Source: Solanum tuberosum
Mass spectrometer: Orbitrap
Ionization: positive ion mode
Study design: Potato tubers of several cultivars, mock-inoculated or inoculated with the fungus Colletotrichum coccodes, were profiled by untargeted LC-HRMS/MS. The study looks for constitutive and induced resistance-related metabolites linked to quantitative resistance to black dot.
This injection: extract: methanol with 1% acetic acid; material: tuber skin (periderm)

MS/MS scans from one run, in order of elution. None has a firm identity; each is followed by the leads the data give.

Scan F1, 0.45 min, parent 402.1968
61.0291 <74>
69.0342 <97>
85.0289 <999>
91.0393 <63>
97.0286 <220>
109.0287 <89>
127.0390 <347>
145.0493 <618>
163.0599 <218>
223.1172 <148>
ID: [M+NH4]+ of C15H28O11; a weak lead is CCCOC1OC(CO)C(OC2OC(CO)C(O)C(O)C2O)C(O)C1O or something close to it. Class: Organooxygen compounds.
Ranked candidates for C15H28O11 [M+NH4]+: CCCOC1OC(CO)C(OC2OC(CO)C(O)C(O)C2O)C(O)C1O: 12% | CCCOC1OC(COC2OC(CO)C(O)C(O)C2O)C(O)C(O)C1O: 11% | something else: 77%
Assigned peaks: m/z 61.0291 C2H5O2+ | m/z 69.0342 C4H5O+ | m/z 85.0289 C4H5O2+ | m/z 91.0393 C3H7O3+ | m/z 97.0286 C5H5O2+ | m/z 109.0287 C6H5O2+ | m/z 127.0390 C6H7O3+ | m/z 145.0493 C6H9O4+ | m/z 163.0599 C6H11O5+ | m/z 223.1172 C9H19O6+

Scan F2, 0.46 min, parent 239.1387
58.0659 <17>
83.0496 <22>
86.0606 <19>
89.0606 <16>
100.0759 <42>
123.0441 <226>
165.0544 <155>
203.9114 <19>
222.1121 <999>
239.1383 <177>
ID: [M+H]+ of C12H18N2O3, probably N-(3-aminopropyl)-3-(3,4-dihydroxyphenyl)propanimidic acid, NCCCNC(=O)CCc1ccc(O)c(O)c1. Class: Phenols.
Ranked candidates for C12H18N2O3 [M+H]+: N-(3-aminopropyl)-3-(3,4-dihydroxyphenyl)propanimidic acid, NCCCNC(=O)CCc1ccc(O)c(O)c1: 72% | something else: 28%
Assigned peaks: m/z 100.0759 C5H10NO+ | m/z 123.0441 C7H7O2+ (piece *Cc1ccc(O)c(O)c1) | m/z 165.0544 C9H9O3+ (piece *C(=O)CCc1ccc(O)c(O)c1) | m/z 222.1121 C12H16NO3+ (loss of NH3) | m/z 239.1383 precursor

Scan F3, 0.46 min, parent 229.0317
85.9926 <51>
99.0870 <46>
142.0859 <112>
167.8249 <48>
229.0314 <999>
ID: Ion formula C7H10NaO7+; adduct and structure open. Another ion of the same compound would help confirm this.
